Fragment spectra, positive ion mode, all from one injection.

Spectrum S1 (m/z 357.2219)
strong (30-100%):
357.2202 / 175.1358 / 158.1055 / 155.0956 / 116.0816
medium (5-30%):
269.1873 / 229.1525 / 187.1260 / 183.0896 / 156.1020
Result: Tentative formulas, best first: C18H33N2O3S+ (score 0.09, explains 88%). Eluted at 2.9 min.

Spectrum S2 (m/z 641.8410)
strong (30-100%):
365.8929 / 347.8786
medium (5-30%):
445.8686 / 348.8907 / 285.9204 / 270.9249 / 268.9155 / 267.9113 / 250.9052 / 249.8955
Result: Reads as inorganic or metal-containing ion. Eluted at 4.3 min.

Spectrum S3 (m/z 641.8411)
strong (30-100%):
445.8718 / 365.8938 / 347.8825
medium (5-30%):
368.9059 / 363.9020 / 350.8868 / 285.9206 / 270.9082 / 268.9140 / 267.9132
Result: Reads as inorganic or metal-containing ion. Eluted at 4.4 min.

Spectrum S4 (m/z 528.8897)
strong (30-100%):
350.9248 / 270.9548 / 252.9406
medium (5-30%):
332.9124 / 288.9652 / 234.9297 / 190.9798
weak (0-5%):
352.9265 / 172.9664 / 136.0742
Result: Reads as inorganic or metal-containing ion. Eluted at 4.7 min.

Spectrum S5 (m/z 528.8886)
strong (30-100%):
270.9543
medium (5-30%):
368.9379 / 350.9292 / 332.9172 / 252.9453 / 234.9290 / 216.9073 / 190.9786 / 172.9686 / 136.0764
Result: Reads as inorganic or metal-containing ion. Eluted at 4.9 min.

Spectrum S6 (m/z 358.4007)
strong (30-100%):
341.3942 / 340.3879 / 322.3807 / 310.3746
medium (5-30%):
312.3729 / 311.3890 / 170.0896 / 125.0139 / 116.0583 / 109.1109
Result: Losses from the precursor: H2O to 340.3879, 2 H2O to 322.3807. Eluted at 10.6 min.

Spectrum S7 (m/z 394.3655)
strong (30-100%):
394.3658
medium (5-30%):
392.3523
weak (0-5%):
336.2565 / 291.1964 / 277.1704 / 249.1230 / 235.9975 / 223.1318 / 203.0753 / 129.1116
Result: Small ions: 129.1116 C5H13N4+. Tentative formulas, best first: C25H48NO2+ (score 0.20, explains 35%). Eluted at 11.6 min.

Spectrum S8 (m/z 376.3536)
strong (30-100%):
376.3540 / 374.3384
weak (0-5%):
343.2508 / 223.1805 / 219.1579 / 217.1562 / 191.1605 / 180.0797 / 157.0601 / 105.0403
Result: Tentative formulas, best first: C25H46NO+ (score 0.11, explains 32%). Eluted at 12.1 min.

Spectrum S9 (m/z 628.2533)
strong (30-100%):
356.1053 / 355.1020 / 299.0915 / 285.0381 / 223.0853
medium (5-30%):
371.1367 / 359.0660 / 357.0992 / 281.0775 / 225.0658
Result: Tentative formulas, best first: C36H38NO9+ (score 0.14, explains 96%). Eluted at 12.4 min.

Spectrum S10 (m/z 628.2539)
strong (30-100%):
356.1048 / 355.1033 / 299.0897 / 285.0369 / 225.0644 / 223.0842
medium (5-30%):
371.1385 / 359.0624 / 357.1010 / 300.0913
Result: Tentative formulas, best first: C36H38NO9+ (score 0.10, explains 96%). Eluted at 12.5 min.

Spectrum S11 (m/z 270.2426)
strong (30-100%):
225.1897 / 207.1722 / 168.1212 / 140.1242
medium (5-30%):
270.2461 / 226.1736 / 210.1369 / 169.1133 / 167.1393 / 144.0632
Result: Best ion formula, uncertain: C16H32NO2+. Some main peaks are unassigned, so the spectrum may be mixed. Eluted at 12.6 min.

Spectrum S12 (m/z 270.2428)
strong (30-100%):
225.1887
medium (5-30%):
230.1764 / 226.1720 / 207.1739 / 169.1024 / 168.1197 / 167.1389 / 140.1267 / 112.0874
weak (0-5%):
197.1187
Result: Best ion formula, uncertain: C16H32NO2+. Some main peaks are unassigned, so the spectrum may be mixed. Eluted at 13.2 min.

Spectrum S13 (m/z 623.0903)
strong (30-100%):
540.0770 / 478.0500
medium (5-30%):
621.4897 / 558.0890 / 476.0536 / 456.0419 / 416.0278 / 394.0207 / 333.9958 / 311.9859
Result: Tentative formulas, best first: C18H29N2O18P2+ (score 0.08, explains 96%). Eluted at 13.6 min.

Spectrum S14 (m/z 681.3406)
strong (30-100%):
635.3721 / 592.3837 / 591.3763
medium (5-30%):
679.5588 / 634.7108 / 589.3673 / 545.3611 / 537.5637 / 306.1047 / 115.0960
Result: Small ions: 115.0960 C4H11N4+. Tentative formulas, best first: C39H49N6OS2+ (score 0.15, explains 86%). Eluted at 19.1 min.

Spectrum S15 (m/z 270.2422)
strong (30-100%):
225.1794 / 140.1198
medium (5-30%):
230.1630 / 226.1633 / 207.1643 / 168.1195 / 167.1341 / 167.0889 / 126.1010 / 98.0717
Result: Best ion formula, uncertain: C16H32NO2+. Some main peaks are unassigned, so the spectrum may be mixed. Eluted at 20.1 min.

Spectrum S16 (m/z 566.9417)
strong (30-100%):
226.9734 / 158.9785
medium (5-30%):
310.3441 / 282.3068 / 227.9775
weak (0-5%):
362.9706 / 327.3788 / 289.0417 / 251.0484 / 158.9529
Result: Reads as inorganic or metal-containing ion. Eluted at 20.2 min.

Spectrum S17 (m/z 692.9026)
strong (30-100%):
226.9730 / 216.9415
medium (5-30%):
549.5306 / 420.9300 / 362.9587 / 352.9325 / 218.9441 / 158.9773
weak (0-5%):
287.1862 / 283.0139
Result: Reads as inorganic or metal-containing ion. This scan alone may not settle the call. Eluted at 20.3 min.

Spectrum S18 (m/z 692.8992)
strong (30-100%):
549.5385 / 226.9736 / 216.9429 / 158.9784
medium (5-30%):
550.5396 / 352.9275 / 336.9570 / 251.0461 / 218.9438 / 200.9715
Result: Reads as inorganic or metal-containing ion. This scan alone may not settle the call. Eluted at 20.4 min.

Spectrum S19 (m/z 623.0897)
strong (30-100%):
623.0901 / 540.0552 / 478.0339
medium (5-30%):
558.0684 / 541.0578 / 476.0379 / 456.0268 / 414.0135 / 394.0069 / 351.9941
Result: Tentative formulas, best first: C18H29N2O18P2+ (score 0.16, explains 100%). Eluted at 20.6 min.

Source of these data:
Study organism: Colostethus panamansis
MS platform: maXis
Medium: R2A broth
Setting: ventral skin
Extract: ethyl acetate
Dataset: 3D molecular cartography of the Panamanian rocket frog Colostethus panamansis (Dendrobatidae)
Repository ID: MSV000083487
